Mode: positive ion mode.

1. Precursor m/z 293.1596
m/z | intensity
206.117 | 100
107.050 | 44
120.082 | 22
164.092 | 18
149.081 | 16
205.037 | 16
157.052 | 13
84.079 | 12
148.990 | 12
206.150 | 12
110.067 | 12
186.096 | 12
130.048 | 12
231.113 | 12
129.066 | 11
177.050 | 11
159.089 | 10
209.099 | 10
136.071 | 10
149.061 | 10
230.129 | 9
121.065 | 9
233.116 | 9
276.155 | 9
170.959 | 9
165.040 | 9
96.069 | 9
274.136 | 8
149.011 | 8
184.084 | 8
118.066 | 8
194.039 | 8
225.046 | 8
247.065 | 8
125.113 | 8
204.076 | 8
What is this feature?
Fragments with one fitting formula: 120.082 C8H10N+, 118.066 C8H8N+, 107.050 C7H7O+. It comes off at 57 s.

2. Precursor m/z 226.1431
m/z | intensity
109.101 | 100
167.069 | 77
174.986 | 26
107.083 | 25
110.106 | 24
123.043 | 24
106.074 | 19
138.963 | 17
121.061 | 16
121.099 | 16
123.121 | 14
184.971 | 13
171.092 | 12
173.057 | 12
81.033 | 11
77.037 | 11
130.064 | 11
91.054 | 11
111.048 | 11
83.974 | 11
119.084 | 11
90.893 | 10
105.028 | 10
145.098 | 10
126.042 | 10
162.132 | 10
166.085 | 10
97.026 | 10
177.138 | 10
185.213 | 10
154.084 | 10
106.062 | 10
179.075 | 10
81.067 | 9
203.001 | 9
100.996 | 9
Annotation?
Tentative composition C12H20NO3+. Some main peaks are unassigned, so the spectrum may be mixed. It comes off at 184 s.

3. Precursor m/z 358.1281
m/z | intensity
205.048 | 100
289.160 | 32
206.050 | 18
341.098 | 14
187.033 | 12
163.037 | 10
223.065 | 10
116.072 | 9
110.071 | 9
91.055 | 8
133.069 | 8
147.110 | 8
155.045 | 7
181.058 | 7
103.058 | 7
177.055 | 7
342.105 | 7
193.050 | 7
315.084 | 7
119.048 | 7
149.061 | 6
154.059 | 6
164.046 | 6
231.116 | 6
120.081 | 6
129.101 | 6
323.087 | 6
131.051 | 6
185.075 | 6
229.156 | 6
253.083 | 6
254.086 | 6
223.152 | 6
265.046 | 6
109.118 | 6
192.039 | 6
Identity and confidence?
Tentative composition C19H20NO6+. Confidence 0.54. It comes off at 199 s.
Peak assignments: 91.055 C7H7+ | 116.072 C5H10NO2+ | 119.048 C8H7O+ | 120.081 C8H10N+ | 177.055 C10H9O3+ | 193.050 C10H9O4+ | 205.048 C11H9O4+ | 231.116 C18H15+ | 315.084 C17H15O6+ (loss of C2H5N)

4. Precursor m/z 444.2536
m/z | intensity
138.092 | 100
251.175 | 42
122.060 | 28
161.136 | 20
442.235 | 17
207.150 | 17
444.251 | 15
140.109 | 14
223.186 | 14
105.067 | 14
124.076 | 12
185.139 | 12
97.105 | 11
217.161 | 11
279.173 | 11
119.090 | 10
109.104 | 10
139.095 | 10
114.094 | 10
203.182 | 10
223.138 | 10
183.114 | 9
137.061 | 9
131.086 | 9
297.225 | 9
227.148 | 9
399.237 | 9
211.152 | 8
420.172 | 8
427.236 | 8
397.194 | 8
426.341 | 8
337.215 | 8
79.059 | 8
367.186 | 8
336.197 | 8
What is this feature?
Fragments with one fitting formula: 137.061 C8H9O2+, 131.086 C10H11+, 124.076 C7H10NO+. It comes off at 304 s.

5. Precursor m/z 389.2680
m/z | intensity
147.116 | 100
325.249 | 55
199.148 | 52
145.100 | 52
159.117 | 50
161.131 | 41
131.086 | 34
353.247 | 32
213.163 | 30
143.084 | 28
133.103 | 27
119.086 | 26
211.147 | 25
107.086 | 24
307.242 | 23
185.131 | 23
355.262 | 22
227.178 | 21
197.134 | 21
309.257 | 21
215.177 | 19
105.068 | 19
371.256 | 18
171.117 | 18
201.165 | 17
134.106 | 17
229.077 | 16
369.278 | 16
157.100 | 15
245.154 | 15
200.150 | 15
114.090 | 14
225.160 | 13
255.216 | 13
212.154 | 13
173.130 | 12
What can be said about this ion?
[M+H]+ of C24H36O4; best candidate, uncertain: 3,12-Diketocholanic acid, CC(CCC(=O)O)C1CCC2C3CCC4CC(=O)CCC4(C)C3CC(=O)C12C. Likely class: Steroids and steroid derivatives. Confidence 0.65. It comes off at 361 s.
Peak assignments: 107.086 C8H11+ | 119.086 C9H11+ | 131.086 C10H11+ | 143.084 C11H11+ | 145.100 C11H13+ | 147.116 C11H15+ | 157.100 C12H13+ | 159.117 C12H15+ | 161.131 C12H17+ | 171.117 C13H15+ | 197.134 C15H17+ | 199.148 C15H19+ | 201.165 C15H21+ | 211.147 C16H19+ | 213.163 C16H21+ | 227.178 C17H23+ | 245.154 C16H21O2+ | 307.242 C23H31+ (loss of CH6O4) | 309.257 C23H33+ (loss of CH4O4) | 353.247 C24H33O2+ (loss of 2 H2O) | 371.256 C24H35O3+ (loss of H2O)
Possible structures for C24H36O4 [M+H]+ (probability): 0.65 3,12-Diketocholanic acid, CC(CCC(=O)O)C1CCC2C3CCC4CC(=O)CCC4(C)C3CC(=O)C12C | 0.03 7,12-Dioxo-5beta-cholan-24-oic acid, CC(CCC(=O)O)C1CCC2C3C(=O)CC4CCCCC4(C)C3CC(=O)C12C | 0.32 something else

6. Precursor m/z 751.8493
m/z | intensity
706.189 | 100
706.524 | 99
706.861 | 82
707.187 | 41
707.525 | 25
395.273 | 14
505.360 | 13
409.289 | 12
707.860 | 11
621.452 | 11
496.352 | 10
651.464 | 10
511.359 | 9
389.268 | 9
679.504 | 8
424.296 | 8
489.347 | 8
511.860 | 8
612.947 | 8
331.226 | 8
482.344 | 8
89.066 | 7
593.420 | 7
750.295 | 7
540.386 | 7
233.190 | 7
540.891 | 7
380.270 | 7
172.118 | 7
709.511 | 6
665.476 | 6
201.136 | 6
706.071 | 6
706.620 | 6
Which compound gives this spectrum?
Neutral losses: CO2 to 707.860. Fragments with one fitting formula: 172.118 C6H14N5O+. It comes off at 676 s.

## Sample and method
Source: Mus musculus
Instrument: maXis
Method: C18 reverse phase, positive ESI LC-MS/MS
Time: day of treatment: d3
Treatment: GOS in drinking water
Material: feces
Treatment stage: Treatment
